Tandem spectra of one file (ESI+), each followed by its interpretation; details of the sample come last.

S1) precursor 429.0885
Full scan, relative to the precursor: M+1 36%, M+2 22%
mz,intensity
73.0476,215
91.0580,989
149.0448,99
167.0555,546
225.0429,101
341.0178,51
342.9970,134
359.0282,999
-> Likely siloxane background ion. Retention time: 118 s.

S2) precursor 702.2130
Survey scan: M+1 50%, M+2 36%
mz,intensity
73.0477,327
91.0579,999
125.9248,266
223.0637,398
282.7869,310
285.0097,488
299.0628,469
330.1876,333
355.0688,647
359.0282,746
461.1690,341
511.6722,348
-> Likely siloxane background ion. A better scan would help confirm this. Retention time: 123 s.

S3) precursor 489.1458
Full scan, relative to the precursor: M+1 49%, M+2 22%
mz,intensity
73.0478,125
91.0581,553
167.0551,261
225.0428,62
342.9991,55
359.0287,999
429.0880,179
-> Likely siloxane background ion. Retention time: 121 s.

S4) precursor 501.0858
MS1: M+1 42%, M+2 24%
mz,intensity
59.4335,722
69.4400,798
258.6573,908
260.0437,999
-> Ion formula probably C23H21F3KN2O3S+. This ion alone may not settle the call. Much of the strong signal is not assigned to this ion. Retention time: 123 s.

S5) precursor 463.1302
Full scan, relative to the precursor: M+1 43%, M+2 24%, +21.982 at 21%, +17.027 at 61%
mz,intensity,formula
73.0476,582,
91.0580,999,C4H11S+
149.0450,110,
167.0553,502,
223.0639,551,
225.0427,455,
281.0498,53,
285.0090,160,C12H6F3NO2S+•
299.0618,877,
342.9972,110,
344.9760,86,
355.0686,185,
359.0274,520,
-> Ion formula probably C23H22F3N2O3S+. Retention time: 120 s.

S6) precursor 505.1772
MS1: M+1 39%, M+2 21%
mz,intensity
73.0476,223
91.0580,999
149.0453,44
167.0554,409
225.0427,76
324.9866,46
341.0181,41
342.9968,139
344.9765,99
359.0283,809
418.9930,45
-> Likely siloxane background ion. Retention time: 118 s.

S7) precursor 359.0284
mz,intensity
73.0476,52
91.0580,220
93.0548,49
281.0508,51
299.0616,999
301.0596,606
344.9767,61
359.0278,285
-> Likely siloxane background ion. The spectrum may be mixed. Retention time: 119 s.

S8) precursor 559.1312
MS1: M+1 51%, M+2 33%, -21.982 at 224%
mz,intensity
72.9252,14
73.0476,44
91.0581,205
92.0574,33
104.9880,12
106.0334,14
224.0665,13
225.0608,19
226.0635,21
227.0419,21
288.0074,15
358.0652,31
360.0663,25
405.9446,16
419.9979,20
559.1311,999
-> Formula candidates: C31H24N2NaO5S+, score 0.39. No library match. Retention time: 125 s.

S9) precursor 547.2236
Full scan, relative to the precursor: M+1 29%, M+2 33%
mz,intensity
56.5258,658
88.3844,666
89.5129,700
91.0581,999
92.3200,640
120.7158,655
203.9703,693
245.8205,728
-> Likely siloxane background ion. A better scan would help confirm this. Retention time: 123 s.

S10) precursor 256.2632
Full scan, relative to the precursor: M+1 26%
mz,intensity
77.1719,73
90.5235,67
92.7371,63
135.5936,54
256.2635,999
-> Composition C16H34NO+; not identified further. A better scan would help confirm this. Retention time: 117 s.

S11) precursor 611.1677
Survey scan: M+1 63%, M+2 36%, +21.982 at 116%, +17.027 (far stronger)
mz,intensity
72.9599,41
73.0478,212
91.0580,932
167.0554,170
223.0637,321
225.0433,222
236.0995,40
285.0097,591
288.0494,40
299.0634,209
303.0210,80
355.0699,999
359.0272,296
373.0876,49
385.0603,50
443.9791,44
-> Likely siloxane background ion. Retention time: 126 s.

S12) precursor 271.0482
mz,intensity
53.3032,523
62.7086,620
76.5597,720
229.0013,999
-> Ion formula probably C11H12ClN2O4+. This ion alone may not settle the call. Much of the strong signal is not assigned to this ion. Retention time: 125 s.

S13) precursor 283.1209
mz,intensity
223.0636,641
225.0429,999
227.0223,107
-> Likely siloxane background ion. Retention time: 123 s.

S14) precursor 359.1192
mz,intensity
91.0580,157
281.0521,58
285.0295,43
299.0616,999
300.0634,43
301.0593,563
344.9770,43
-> Likely siloxane background ion. The spectrum may be mixed. Retention time: 118 s.

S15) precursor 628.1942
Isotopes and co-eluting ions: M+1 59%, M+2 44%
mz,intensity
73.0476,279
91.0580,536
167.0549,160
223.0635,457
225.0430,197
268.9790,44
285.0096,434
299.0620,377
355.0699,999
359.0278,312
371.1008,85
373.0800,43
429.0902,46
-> Likely siloxane background ion. Retention time: 124 s.

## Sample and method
Source: Homo sapiens
Acquired on: Thermo Scientific Q Exactive Orbitrap
Sample metadata: method: lipidomics positive mode; material: cerebrospinal fluid; clinical group: secondary progressive multiple sclerosis; treatment: intracerebroventricular transplantation of allogeneic neural stem cells; time: run-in start (before transplantation); time group: START
Title: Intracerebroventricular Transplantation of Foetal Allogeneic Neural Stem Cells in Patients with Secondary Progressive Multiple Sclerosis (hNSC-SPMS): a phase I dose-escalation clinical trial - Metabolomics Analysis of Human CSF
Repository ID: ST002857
